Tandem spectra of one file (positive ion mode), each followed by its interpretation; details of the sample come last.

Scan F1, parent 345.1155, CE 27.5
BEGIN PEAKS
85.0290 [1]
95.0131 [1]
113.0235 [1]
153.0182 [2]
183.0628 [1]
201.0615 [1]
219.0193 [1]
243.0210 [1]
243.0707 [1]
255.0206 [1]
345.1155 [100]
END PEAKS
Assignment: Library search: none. Formula: undetermined. Mass differences fit C6H10O5 to 183.0628. Small ions: 113.0235 C5H5O3+, 95.0131 C5H3O2+, 85.0290 C4H5O2+.

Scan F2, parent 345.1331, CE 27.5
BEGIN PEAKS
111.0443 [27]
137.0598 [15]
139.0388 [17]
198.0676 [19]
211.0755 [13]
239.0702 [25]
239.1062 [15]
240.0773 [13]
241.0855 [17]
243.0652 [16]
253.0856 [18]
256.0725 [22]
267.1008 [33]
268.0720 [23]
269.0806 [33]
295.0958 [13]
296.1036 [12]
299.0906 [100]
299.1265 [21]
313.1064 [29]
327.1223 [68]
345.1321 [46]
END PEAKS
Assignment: C19H21O6+; most likely C19H20O6 as [M+H]+. No structure assigned. Likely class: 2-arylbenzofuran flavonoids.
Annotated peaks: 111.0443 = C6H7O2+ | 137.0598 = C8H9O2+ | 139.0388 = C7H7O3+ | 198.0676 = C13H10O2+• | 211.0755 = C14H11O2+ | 239.0702 = C15H11O3+ | 239.1062 = C16H15O2+ | 241.0855 = C15H13O3+ | 243.0652 = C14H11O4+ | 253.0856 = C16H13O3+ | 256.0725 = C15H12O4+• | 269.0806 = C16H13O4+ | 295.0958 = C18H15O4+ | 313.1064 = C18H17O5+ | 327.1223 = C19H19O5+ | 345.1321 = precursor

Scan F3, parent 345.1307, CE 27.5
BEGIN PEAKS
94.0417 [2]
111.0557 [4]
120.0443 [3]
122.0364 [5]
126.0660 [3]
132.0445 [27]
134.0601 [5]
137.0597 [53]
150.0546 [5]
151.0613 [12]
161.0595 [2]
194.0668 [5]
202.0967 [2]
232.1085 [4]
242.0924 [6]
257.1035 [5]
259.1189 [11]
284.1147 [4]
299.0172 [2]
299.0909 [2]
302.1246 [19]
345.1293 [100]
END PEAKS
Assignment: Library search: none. Formula candidates: C15H17N6O4+, score 0.60. The first would be C15H16N6O4 as [M+H]+. If C15H17N6O4+: peaks explained: 302.1246 C14H16N5O3+, 284.1147 C14H14N5O2+, 259.1189 C13H15N4O2+, 257.1035 C13H13N4O2+, 242.0924 C13H12N3O2+, 232.1085 C12H14N3O2+, 194.0668 C7H8N5O2+, 161.0595 C10H9O2+, 151.0613 C6H7N4O+, 150.0546 C8H8NO2+, 137.0597 C8H9O2+, 134.0601 C8H8NO+, 132.0445 C8H6NO+, 126.0660 C5H8N3O+, 120.0443 C7H6NO+, 111.0557 C5H7N2O+. Mass differences fit HNCO to 302.1246.

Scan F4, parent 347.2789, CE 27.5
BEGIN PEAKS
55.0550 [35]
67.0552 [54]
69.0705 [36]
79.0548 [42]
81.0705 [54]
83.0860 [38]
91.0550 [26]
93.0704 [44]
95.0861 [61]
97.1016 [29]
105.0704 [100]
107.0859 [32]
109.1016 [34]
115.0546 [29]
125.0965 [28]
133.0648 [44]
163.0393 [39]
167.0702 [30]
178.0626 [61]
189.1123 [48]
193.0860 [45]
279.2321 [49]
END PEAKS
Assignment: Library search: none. Formula: undetermined. Small ions: 125.0965 C8H13O+, 115.0546 C9H7+, 109.1016 C8H13+, 107.0859 C8H11+, 105.0704 C8H9+, 97.1016 C7H13+, 95.0861 C7H11+, 93.0704 C7H9+, 83.0860 C6H11+, 81.0705 C6H9+, 79.0548 C6H7+, 69.0705 C5H9+.

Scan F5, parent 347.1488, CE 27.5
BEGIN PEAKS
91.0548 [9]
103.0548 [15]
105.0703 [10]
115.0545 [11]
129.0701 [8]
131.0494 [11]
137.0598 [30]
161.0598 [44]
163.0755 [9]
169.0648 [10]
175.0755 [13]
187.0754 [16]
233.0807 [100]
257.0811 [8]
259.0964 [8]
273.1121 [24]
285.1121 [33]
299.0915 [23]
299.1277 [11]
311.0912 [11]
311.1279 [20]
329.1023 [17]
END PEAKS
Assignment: Tentative composition C19H23O6+.
Annotated peaks: 91.0548 = C7H7+ | 103.0548 = C8H7+ | 105.0703 = C8H9+ | 115.0545 = C9H7+ | 129.0701 = C10H9+ | 131.0494 = C9H7O+ | 137.0598 = C8H9O2+ | 161.0598 = C10H9O2+ | 163.0755 = C10H11O2+ | 169.0648 = C12H9O+ | 175.0755 = C11H11O2+ | 187.0754 = C12H11O2+ | 233.0807 = C13H13O4+ | 257.0811 = C15H13O4+ | 259.0964 = C15H15O4+ | 273.1121 = C16H17O4+ | 285.1121 = C17H17O4+ | 299.0915 = C17H15O5+ | 299.1277 = C18H19O4+ | 311.1279 = C19H19O4+

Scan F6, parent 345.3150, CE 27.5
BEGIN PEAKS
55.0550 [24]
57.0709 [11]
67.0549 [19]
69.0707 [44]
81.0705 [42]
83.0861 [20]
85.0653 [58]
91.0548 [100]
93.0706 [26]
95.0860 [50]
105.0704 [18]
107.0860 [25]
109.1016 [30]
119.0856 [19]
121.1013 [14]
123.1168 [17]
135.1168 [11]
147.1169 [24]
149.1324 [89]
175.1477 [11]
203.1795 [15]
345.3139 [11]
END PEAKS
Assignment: Tentative composition C24H41O+.
Annotated peaks: 55.0550 = C4H7+ | 57.0709 = C4H9+ | 67.0549 = C5H7+ | 69.0707 = C5H9+ | 81.0705 = C6H9+ | 83.0861 = C6H11+ | 85.0653 = C5H9O+ | 91.0548 = C7H7+ | 93.0706 = C7H9+ | 95.0860 = C7H11+ | 105.0704 = C8H9+ | 107.0860 = C8H11+ | 109.1016 = C8H13+ | 119.0856 = C9H11+ | 121.1013 = C9H13+ | 123.1168 = C9H15+ | 135.1168 = C10H15+ | 147.1169 = C11H15+ | 149.1324 = C11H17+ | 175.1477 = C13H19+ | 203.1795 = C15H23+ | 345.3139 = precursor

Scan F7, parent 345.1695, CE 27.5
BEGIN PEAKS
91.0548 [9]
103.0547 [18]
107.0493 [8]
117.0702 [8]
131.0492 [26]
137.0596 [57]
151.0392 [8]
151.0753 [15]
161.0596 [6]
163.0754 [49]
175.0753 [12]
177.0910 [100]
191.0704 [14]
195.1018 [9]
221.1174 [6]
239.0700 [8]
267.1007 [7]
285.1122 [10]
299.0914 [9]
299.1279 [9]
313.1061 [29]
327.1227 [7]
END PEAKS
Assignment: C20H25O5+; most likely C20H24O5 as [M+H]+. No structure assigned.
Annotated peaks: 91.0548 = C7H7+ | 103.0547 = C8H7+ | 107.0493 = C7H7O+ | 117.0702 = C9H9+ | 131.0492 = C9H7O+ | 137.0596 = C8H9O2+ | 151.0392 = C8H7O3+ | 151.0753 = C9H11O2+ | 161.0596 = C10H9O2+ | 163.0754 = C10H11O2+ | 175.0753 = C11H11O2+ | 177.0910 = C11H13O2+ | 191.0704 = C11H11O3+ | 195.1018 = C11H15O3+ | 221.1174 = C13H17O3+ | 285.1122 = C17H17O4+ | 299.1279 = C18H19O4+

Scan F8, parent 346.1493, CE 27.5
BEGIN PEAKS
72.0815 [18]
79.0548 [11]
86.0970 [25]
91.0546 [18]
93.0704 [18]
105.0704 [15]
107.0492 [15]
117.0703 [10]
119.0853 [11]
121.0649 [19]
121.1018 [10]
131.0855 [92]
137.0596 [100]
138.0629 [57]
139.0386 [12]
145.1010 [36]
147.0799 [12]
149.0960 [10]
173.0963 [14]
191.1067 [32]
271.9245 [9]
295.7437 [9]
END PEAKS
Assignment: Tentative composition C15H24NO8+.
Annotated peaks: 72.0815 = C4H10N+ | 79.0548 = C6H7+ | 86.0970 = C5H12N+ | 91.0546 = C7H7+ | 93.0704 = C7H9+ | 105.0704 = C8H9+ | 107.0492 = C7H7O+ | 117.0703 = C9H9+ | 119.0853 = C9H11+ | 121.0649 = C8H9O+ | 121.1018 = C9H13+ | 131.0855 = C10H11+ | 137.0596 = C8H9O2+ | 139.0386 = C7H7O3+ | 145.1010 = C11H13+ | 147.0799 = C10H11O+ | 149.0960 = C10H13O+ | 173.0963 = C12H13O+ | 191.1067 = C12H15O2+

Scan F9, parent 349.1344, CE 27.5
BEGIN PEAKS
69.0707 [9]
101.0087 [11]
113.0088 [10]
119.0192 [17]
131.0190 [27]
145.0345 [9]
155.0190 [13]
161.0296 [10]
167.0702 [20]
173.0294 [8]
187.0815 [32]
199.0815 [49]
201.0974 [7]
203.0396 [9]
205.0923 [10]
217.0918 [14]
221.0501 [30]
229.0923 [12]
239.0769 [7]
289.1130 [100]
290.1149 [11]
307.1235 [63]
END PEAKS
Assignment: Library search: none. Formula: undetermined. Mass differences fit C2H2O to 307.1235, C2H4O2 to 289.1130, C5H8O4 to 217.0918, C6H10O5 to 187.0815.

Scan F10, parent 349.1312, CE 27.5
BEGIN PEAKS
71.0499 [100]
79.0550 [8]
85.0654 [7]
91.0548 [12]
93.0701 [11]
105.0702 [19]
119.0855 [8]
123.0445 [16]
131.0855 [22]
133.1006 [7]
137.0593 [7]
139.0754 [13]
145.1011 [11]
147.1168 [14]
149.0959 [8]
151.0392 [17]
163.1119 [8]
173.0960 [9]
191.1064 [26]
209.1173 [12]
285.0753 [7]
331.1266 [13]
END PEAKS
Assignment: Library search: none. Formula: undetermined. Small ions: 163.1119 C11H15O+, 149.0959 C10H13O+, 147.1168 C11H15+, 145.1011 C11H13+, 131.0855 C10H11+, 123.0445 C7H7O2+, 119.0855 C9H11+, 105.0702 C8H9+, 93.0701 C7H9+, 91.0548 C7H7+, 85.0654 C5H9O+.

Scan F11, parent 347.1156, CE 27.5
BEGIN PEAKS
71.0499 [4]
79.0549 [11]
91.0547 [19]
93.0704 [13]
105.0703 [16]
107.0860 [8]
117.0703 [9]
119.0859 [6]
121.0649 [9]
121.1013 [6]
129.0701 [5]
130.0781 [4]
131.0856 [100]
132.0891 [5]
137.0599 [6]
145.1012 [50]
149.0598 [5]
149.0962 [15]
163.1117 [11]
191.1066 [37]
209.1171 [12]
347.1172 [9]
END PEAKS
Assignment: C15H23O7S+; most likely C15H22O7S as [M+H]+. No structure assigned.
Annotated peaks: 71.0499 = C4H7O+ | 79.0549 = C6H7+ | 91.0547 = C7H7+ | 93.0704 = C7H9+ | 105.0703 = C8H9+ | 107.0860 = C8H11+ | 117.0703 = C9H9+ | 119.0859 = C9H11+ | 121.0649 = C8H9O+ | 121.1013 = C9H13+ | 129.0701 = C10H9+ | 131.0856 = C10H11+ | 137.0599 = C8H9O2+ | 145.1012 = C11H13+ | 149.0598 = C9H9O2+ | 149.0962 = C10H13O+ | 163.1117 = C11H15O+ | 191.1066 = C12H15O2+ | 209.1171 = C12H17O3+ | 347.1172 = precursor

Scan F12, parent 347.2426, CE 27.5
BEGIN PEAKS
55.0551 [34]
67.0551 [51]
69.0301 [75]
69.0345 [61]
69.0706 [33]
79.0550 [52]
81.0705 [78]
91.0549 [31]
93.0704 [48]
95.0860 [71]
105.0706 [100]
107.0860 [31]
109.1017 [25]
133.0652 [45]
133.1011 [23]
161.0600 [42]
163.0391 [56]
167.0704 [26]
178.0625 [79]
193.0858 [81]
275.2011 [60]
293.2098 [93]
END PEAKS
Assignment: Tentative composition C18H35O6+.
Structure candidates for C18H34O6 [M+H]+, most likely first: Phloionic acid, O=C(O)CCCCCCCC(O)C(O)CCCCCCCC(=O)O 37% | not listed 63%
Annotated peaks: 55.0551 = C4H7+ | 67.0551 = C5H7+ | 69.0345 = C4H5O+ | 69.0706 = C5H9+ | 79.0550 = C6H7+ | 81.0705 = C6H9+ | 91.0549 = C7H7+ | 93.0704 = C7H9+ | 95.0860 = C7H11+ | 105.0706 = C8H9+ | 107.0860 = C8H11+ | 109.1017 = C8H13+ | 133.0652 = C9H9O+ | 133.1011 = C10H13+ | 161.0600 = C10H9O2+ | 167.0704 = C9H11O3+ | 275.2011 = C18H27O2+

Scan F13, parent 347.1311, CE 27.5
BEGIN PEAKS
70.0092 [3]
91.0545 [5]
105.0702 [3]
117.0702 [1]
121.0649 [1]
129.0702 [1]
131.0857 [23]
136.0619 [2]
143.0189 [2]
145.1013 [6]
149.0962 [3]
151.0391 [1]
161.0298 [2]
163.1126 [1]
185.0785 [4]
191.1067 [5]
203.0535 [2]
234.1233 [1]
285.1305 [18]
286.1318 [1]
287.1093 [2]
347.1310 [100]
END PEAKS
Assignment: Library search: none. Formula candidates: C13H24NaO9+, score 0.33; C19H23O4S+, score 0.19; C11H19N6O7+, score 0.09. Mass differences fit C6H10O5 to 185.0785. Small ions: 149.0962 C10H13O+, 145.1013 C11H13+, 136.0619 C5H6N5+, 131.0857 C10H11+, 129.0702 C10H9+, 121.0649 C8H9O+, 117.0702 C9H9+, 105.0702 C8H9+, 91.0545 C7H7+. Possible markers: 91.0545 (benzyl or tropylium).

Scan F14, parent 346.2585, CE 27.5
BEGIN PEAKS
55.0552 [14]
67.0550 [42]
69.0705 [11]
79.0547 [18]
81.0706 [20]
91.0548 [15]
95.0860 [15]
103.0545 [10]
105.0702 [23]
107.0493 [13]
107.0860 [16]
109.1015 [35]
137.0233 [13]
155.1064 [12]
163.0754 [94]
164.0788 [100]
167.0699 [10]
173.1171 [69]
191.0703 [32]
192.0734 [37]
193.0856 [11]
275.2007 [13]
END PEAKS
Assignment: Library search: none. Formula: undetermined. Small ions: 173.1171 C9H17O3+, 109.1015 C8H13+, 107.0860 C8H11+, 107.0493 C7H7O+, 105.0702 C8H9+, 103.0545 C8H7+, 95.0860 C7H11+, 91.0548 C7H7+, 81.0706 C6H9+, 79.0547 C6H7+, 69.0705 C5H9+.

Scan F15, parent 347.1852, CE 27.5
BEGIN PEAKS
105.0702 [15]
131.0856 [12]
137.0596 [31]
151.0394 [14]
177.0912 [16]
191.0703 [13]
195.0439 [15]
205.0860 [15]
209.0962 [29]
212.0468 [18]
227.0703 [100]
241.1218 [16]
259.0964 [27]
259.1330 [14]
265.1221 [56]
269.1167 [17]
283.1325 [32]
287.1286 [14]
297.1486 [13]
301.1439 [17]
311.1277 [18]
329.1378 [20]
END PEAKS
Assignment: Composition C20H27O5+; not identified further.
Annotated peaks: 105.0702 = C8H9+ | 131.0856 = C10H11+ | 137.0596 = C8H9O2+ | 151.0394 = C8H7O3+ | 177.0912 = C11H13O2+ | 191.0703 = C11H11O3+ | 205.0860 = C12H13O3+ | 241.1218 = C16H17O2+ | 259.0964 = C15H15O4+ | 259.1330 = C16H19O3+ | 265.1221 = C18H17O2+ | 269.1167 = C17H17O3+ | 283.1325 = C18H19O3+ | 287.1286 = C17H19O4+ | 297.1486 = C19H21O3+ | 301.1439 = C18H21O4+

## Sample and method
Organism listed for the study: Callistemon rigidus
Acquired on: Q Exactive
Title: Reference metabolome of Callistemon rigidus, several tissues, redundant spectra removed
